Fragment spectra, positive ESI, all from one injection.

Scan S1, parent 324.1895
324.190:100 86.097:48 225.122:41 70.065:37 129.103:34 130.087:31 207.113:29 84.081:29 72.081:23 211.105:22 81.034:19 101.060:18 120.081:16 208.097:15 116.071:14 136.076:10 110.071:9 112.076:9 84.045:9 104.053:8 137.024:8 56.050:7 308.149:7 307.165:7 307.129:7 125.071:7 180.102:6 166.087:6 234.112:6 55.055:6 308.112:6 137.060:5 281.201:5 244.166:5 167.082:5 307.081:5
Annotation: C14H27N3NaO4+; most likely C14H27N3O4 as [M+Na]+. No structure assigned. This scan alone may not settle the call. tR 2.2 min.
Peak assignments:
- 324.190: C14H27N3NaO4+ precursor
- 244.166: C11H22N3O3+ loss of C3H5NaO
- 225.122: C9H18N2NaO3+ loss of C5H9NO
- 211.105: C8H16N2NaO3+
- 208.097: C11H14NO3+
- 207.113: C11H15N2O2+
- 180.102: C10H14NO2+
- 167.082: C8H11N2O2+
- 166.087: C9H12NO2+
- 137.060: C8H9O2+
- 137.024: C7H5O3+
- 136.076: C8H10NO+
- 130.087: C6H12NO2+
- 129.103: C6H13N2O+
- 125.071: C6H9N2O+
- 120.081: C8H10N+
- 116.071: C5H10NO2+
- 112.076: C6H10NO+
- 110.071: C5H8N3+
- 101.060: C5H9O2+
- 86.097: C5H12N+
- 84.081: C5H10N+
- 84.045: C4H6NO+
- 81.034: C5H5O+
- 72.081: C4H10N+
- 70.065: C4H8N+
- 56.050: C3H6N+
- 55.055: C4H7+

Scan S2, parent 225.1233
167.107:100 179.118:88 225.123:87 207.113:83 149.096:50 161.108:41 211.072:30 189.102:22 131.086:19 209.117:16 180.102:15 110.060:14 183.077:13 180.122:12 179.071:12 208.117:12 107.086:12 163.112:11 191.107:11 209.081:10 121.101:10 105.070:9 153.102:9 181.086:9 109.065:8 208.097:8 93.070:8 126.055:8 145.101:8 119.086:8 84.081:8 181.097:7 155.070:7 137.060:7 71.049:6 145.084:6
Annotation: Ion formula C11H17N2O3+; adduct and structure open. This scan alone may not settle the call. tR 2.2 min.
Peak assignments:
- 225.123: C11H17N2O3+ precursor
- 208.097: C11H14NO3+ loss of NH3
- 207.113: C11H15N2O2+ loss of H2O
- 189.102: C11H13N2O+ loss of 2 H2O
- 183.077: C8H11N2O3+ loss of C3H6
- 181.097: C9H13N2O2+ loss of C2H4O
- 181.086: C10H13O3+ loss of CH4N2
- 180.102: C10H14NO2+ loss of CH3NO
- 179.118: C10H15N2O+ loss of CH2O2
- 179.071: C10H11O3+ loss of CH6N2
- 167.107: C10H15O2+ loss of CH2N2O
- 161.108: C10H13N2+ loss of CH2O2 + H2O
- 155.070: C8H11O3+ loss of C3H6N2
- 153.102: C8H13N2O+ loss of C3H4O2
- 149.096: C10H13O+ loss of CH4N2O2
- 137.060: C8H9O2+ loss of C3H8N2O
- 131.086: C10H11+ loss of CH6N2O3
- 126.055: C6H8NO2+ loss of C5H9NO
- 121.101: C9H13+
- 119.086: C9H11+
- 110.060: C6H8NO+
- 109.065: C7H9O+
- 107.086: C8H11+
- 105.070: C8H9+
- 93.070: C7H9+
- 84.081: C5H10N+
- 71.049: C4H7O+

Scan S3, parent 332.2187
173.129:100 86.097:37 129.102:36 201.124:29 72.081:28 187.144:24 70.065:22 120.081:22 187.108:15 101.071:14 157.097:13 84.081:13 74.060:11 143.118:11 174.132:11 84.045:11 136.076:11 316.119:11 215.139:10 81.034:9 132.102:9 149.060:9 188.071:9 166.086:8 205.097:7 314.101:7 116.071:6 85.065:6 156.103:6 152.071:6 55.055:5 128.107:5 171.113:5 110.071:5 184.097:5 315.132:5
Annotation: C15H30N3O5+; most likely C15H29N3O5 as [M+H]+. No structure assigned. tR 2.2 min.
Peak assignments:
- 215.139: C10H19N2O3+
- 201.124: C9H17N2O3+
- 187.144: C9H19N2O2+
- 187.108: C8H15N2O3+
- 184.097: C9H14NO3+
- 173.129: C8H17N2O2+
- 171.113: C8H15N2O2+
- 166.086: C9H12NO2+
- 157.097: C7H13N2O2+
- 156.103: C8H14NO2+
- 152.071: C8H10NO2+
- 149.060: C9H9O2+
- 143.118: C7H15N2O+
- 136.076: C8H10NO+
- 132.102: C6H14NO2+
- 129.102: C6H13N2O+
- 128.107: C7H14NO+
- 120.081: C8H10N+
- 116.071: C5H10NO2+
- 110.071: C5H8N3+
- 101.071: C4H9N2O+
- 86.097: C5H12N+
- 85.065: C5H9O+
- 84.081: C5H10N+
- 84.045: C4H6NO+
- 81.034: C5H5O+
- 74.060: C3H8NO+
- 72.081: C4H10N+
- 70.065: C4H8N+
- 55.055: C4H7+
Ranked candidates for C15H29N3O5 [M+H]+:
- 0.22 Thr-Val-Ile, CCC(C)C(NC(=O)C(NC(=O)C(N)C(C)O)C(C)C)C(=O)O
- 0.12 Thr-Val-Leu, CC(C)CC(NC(=O)C(NC(=O)C(N)C(C)O)C(C)C)C(=O)O
- 0.66 none of these

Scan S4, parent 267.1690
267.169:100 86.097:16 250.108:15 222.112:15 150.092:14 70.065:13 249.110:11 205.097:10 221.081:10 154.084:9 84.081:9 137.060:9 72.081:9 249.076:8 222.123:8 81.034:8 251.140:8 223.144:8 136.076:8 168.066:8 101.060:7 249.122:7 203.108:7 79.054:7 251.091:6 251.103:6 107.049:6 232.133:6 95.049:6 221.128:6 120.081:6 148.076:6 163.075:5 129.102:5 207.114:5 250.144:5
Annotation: Ion formula probably C12H24N2NaO3+. This scan alone may not settle the call. tR 2.1 min.

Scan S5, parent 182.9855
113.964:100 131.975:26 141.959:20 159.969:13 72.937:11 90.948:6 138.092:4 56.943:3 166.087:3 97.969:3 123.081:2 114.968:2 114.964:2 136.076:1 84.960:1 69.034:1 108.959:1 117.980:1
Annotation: Reads as inorganic or metal-containing ion. tR 2.1 min.

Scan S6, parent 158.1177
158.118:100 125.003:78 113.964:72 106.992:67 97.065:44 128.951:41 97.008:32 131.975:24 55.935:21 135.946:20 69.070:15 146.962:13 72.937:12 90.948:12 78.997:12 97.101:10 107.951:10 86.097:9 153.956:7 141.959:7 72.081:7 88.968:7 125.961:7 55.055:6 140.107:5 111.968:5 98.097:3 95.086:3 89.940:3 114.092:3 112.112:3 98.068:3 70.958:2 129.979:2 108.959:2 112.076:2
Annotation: C8H16NO2+; most likely C8H15NO2 as [M+H]+. No structure assigned. Some main peaks are unassigned, so the spectrum may be mixed. tR 2.1 min.

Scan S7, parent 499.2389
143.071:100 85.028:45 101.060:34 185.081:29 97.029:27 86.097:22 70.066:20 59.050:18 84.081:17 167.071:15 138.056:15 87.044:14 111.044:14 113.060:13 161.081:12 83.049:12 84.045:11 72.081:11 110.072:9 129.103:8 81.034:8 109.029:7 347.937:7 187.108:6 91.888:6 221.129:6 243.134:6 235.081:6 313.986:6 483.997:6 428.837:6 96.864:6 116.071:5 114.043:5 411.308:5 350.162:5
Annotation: Low-mass fragments fit 167.071 C9H11O3+, 161.081 C7H13O4+, 143.071 C7H11O3+, 138.056 C7H8NO2+, 129.103 C6H13N2O+, 116.071 C5H10NO2+, 113.060 C6H9O2+, 111.044 C6H7O2+, 110.072 C5H8N3+, 109.029 C6H5O2+, 101.060 C5H9O2+, 97.029 C5H5O2+, 87.044 C4H7O2+, 86.097 C5H12N+, 85.028 C4H5O2+, 84.081 C5H10N+, 84.045 C4H6NO+, 83.049 C5H7O+, 81.034 C5H5O+, 72.081 C4H10N+, 70.066 C4H8N+, 59.050 C3H7O+. Possible markers: 86.097 (leucine or isoleucine immonium), 84.081 (lysine or pipecolate immonium), 70.066 (proline immonium). tR 2.1 min.

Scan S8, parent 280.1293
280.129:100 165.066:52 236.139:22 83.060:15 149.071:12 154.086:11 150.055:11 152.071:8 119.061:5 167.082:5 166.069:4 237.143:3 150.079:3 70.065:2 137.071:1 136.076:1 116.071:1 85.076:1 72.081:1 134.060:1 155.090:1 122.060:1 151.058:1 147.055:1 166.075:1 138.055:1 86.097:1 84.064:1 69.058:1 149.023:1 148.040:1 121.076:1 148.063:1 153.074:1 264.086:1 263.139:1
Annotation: Ion formula probably C13H18N3O4+. Another ion of the same compound would help confirm this. tR 2.2 min.
Peak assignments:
- 280.129: C13H18N3O4+ precursor
- 236.139: C12H18N3O2+ loss of CO2
- 167.082: C8H11N2O2+
- 165.066: C8H9N2O2+
- 154.086: C8H12NO2+
- 152.071: C8H10NO2+
- 150.055: C8H8NO2+
- 149.071: C8H9N2O+
- 119.061: C7H7N2+
- 83.060: C4H7N2+

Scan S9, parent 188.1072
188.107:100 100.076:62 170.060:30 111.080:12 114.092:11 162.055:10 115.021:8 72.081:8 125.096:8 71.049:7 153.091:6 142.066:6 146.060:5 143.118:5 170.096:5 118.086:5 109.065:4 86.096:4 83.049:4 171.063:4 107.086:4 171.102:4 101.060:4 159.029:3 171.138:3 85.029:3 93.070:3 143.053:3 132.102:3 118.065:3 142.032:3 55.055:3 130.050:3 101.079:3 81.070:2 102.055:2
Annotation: C12H14NO+; most likely C12H13NO as [M+H]+. No structure assigned. tR 2.0 min.
Peak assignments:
- 188.107: C12H14NO+ precursor
- 170.096: C12H12N+ loss of H2O
- 146.060: C9H8NO+ loss of C3H6
- 142.066: C10H8N+ loss of C2H6O
- 118.065: C8H8N+ loss of C4H6O
- 111.080: C7H11O+ loss of C5H3N
- 109.065: C7H9O+ loss of C5H5N
- 107.086: C8H11+ loss of C4H3NO
- 100.076: C5H10NO+ loss of C7H4
- 93.070: C7H9+ loss of C5H5NO
- 83.049: C5H7O+
- 72.081: C4H10N+
- 71.049: C4H7O+
- 55.055: C4H7+

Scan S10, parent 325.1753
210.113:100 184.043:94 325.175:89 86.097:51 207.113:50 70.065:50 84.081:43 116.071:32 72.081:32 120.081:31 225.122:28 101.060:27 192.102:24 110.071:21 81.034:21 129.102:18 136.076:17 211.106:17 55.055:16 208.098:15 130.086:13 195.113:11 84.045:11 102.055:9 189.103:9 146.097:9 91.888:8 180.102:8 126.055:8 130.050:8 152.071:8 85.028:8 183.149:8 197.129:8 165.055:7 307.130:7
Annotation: Ion formula probably C16H25N2O5+. tR 2.1 min.
Peak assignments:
- 325.175: C16H25N2O5+ precursor
- 210.113: C11H16NO3+
- 208.098: C11H14NO3+
- 207.113: C11H15N2O2+
- 197.129: C10H17N2O2+
- 195.113: C10H15N2O2+
- 192.102: C11H14NO2+
- 189.103: C11H13N2O+
- 183.149: C10H19N2O+
- 180.102: C10H14NO2+
- 165.055: C9H9O3+
- 152.071: C8H10NO2+
- 146.097: C10H12N+
- 136.076: C8H10NO+
- 130.086: C6H12NO2+
- 130.050: C5H8NO3+
- 129.102: C6H13N2O+
- 126.055: C6H8NO2+
- 120.081: C8H10N+
- 116.071: C5H10NO2+
- 102.055: C4H8NO2+
- 101.060: C5H9O2+
- 86.097: C5H12N+
- 85.028: C4H5O2+
- 84.081: C5H10N+
- 84.045: C4H6NO+
- 81.034: C5H5O+
- 72.081: C4H10N+
- 70.065: C4H8N+
- 55.055: C4H7+

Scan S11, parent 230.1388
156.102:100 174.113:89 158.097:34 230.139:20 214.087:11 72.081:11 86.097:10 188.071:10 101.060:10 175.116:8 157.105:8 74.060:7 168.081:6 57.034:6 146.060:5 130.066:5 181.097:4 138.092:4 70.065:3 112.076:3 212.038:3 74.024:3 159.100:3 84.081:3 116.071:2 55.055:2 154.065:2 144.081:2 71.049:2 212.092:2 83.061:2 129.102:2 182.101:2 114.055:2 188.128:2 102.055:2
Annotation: C11H20NO4+; most likely C11H19NO4 as [M+H]+. No structure assigned. tR 2.2 min.
Peak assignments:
- 230.139: C11H20NO4+ precursor
- 174.113: C8H16NO3+ loss of C3H4O
- 158.097: C11H12N+ loss of H8O4
- 156.102: C8H14NO2+ loss of C3H6O2
- 146.060: C9H8NO+ loss of C2H12O3
- 130.066: C9H8N+
- 101.060: C5H9O2+
- 86.097: C5H12N+
- 74.060: C3H8NO+
- 72.081: C4H10N+
- 57.034: C3H5O+

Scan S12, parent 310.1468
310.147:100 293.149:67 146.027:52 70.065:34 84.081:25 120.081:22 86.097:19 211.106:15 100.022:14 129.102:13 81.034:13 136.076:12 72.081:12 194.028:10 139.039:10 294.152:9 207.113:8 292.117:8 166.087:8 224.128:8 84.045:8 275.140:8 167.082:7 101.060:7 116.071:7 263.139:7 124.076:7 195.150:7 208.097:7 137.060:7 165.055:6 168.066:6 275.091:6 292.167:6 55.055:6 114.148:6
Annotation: Low-mass fragments fit 168.066 C8H10NO3+, 166.087 C9H12NO2+, 139.039 C7H7O3+, 137.060 C8H9O2+, 136.076 C8H10NO+, 124.076 C7H10NO+, 120.081 C8H10N+, 116.071 C5H10NO2+, 101.060 C5H9O2+, 86.097 C5H12N+, 84.081 C5H10N+, 84.045 C4H6NO+, 81.034 C5H5O+, 72.081 C4H10N+, 70.065 C4H8N+, 55.055 C4H7+. Possible markers: 136.076 (tyrosine immonium), 120.081 (phenylalanine immonium), 86.097 (leucine or isoleucine immonium). tR 2.1 min.

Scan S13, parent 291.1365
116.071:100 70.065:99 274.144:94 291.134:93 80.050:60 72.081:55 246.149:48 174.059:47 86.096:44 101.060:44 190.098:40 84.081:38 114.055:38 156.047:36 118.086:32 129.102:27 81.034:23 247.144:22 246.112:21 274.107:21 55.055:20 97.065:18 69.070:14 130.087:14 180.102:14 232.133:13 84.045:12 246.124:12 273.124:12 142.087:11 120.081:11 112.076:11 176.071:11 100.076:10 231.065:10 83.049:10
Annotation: C15H19N2O4+; most likely C15H18N2O4 as [M+H]+. No structure assigned. tR 2.1 min.
Peak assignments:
- 291.134: C15H19N2O4+ precursor
- 273.124: C15H17N2O3+ loss of H2O
- 247.144: C14H19N2O2+ loss of CO2
- 246.112: C14H16NO3+ loss of CH3NO
- 232.133: C14H18NO2+ loss of CHNO2
- 231.065: C13H11O4+ loss of C2H8N2
- 180.102: C10H14NO2+
- 176.071: C10H10NO2+
- 142.087: C7H12NO2+
- 130.087: C6H12NO2+
- 129.102: C6H13N2O+
- 120.081: C8H10N+
- 118.086: C5H12NO2+
- 116.071: C5H10NO2+
- 114.055: C5H8NO2+
- 112.076: C6H10NO+
- 101.060: C5H9O2+
- 100.076: C5H10NO+
- 97.065: C6H9O+
- 86.096: C5H12N+
- 84.081: C5H10N+
- 84.045: C4H6NO+
- 83.049: C5H7O+
- 81.034: C5H5O+
- 80.050: C5H6N+
- 72.081: C4H10N+
- 70.065: C4H8N+
- 69.070: C5H9+
- 55.055: C4H7+

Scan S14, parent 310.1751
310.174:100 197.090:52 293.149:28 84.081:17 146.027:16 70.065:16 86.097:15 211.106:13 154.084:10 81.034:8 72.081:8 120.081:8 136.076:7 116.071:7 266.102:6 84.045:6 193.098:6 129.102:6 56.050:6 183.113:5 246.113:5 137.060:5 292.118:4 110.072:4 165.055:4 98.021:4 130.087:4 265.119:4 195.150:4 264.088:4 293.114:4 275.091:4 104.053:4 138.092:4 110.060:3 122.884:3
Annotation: C13H25N3NaO4+; most likely C13H25N3O4 as [M+Na]+. No structure assigned. tR 2.1 min.
Peak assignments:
- 310.174: C13H25N3NaO4+ precursor
- 211.106: C8H16N2NaO3+ loss of C5H9NO
- 197.090: C7H14N2NaO3+
- 195.150: C11H19N2O+
- 193.098: C10H13N2O2+
- 183.113: C9H15N2O2+
- 165.055: C9H9O3+
- 154.084: C6H13NNaO2+
- 138.092: C8H12NO+
- 137.060: C8H9O2+
- 136.076: C8H10NO+
- 130.087: C6H12NO2+
- 129.102: C6H13N2O+
- 120.081: C8H10N+
- 116.071: C5H10NO2+
- 110.072: C5H8N3+
- 110.060: C6H8NO+
- 98.021: C2H5NNaO2+
- 86.097: C5H12N+
- 84.081: C5H10N+
- 84.045: C4H6NO+
- 81.034: C5H5O+
- 72.081: C4H10N+
- 70.065: C4H8N+
- 56.050: C3H6N+

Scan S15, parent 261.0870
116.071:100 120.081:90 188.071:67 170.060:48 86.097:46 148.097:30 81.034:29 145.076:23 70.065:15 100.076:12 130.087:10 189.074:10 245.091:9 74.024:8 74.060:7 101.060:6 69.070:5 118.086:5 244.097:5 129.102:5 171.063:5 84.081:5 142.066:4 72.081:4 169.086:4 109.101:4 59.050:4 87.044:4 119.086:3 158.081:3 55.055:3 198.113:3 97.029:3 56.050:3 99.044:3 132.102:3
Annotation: Ion formula C13H13N2O4+; adduct and structure open. tR 2.1 min.
Peak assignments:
- 188.071: C11H10NO2+ loss of C2H3NO2
- 170.060: C11H8NO+ loss of C2H5NO3
- 145.076: C9H9N2+
- 142.066: C10H8N+
- 120.081: C8H10N+
- 101.060: C5H9O2+
- 81.034: C5H5O+
- 74.060: C3H8NO+
- 74.024: C2H4NO2+
- 70.065: C4H8N+
- 69.070: C5H9+

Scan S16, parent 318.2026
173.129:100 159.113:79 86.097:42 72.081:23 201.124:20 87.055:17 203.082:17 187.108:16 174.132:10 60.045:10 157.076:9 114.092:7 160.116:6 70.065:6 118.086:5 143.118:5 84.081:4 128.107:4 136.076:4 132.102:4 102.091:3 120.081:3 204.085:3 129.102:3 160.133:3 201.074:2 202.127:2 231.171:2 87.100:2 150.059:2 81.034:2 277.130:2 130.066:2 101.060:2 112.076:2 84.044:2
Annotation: [M+H]+ of C14H27N3O5; a weak lead is Ser-Val-Leu, CC(C)CC(NC(=O)C(NC(=O)C(N)CO)C(C)C)C(=O)O or something close to it. Likely class: Carboxylic acids and derivatives. tR 2.1 min.
Peak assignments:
- 201.124: C9H17N2O3+
- 187.108: C8H15N2O3+
- 173.129: C8H17N2O2+
- 159.113: C7H15N2O2+
- 157.076: C10H9N2+
- 143.118: C7H15N2O+
- 128.107: C7H14NO+
- 118.086: C5H12NO2+
- 114.092: C6H12NO+
- 87.055: C3H7N2O+
- 86.097: C5H12N+
- 84.081: C5H10N+
- 72.081: C4H10N+
- 70.065: C4H8N+
- 60.045: C2H6NO+
Ranked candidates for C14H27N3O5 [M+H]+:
- 0.20 Ser-Val-Ile, CCC(C)C(NC(=O)C(NC(=O)C(N)CO)C(C)C)C(=O)O
- 0.15 Ser-Val-Leu, CC(C)CC(NC(=O)C(NC(=O)C(N)CO)C(C)C)C(=O)O
- 0.07 Ser-Leu-Val, CC(C)CC(NC(=O)C(N)CO)C(=O)NC(C(=O)O)C(C)C
- 0.58 none of these
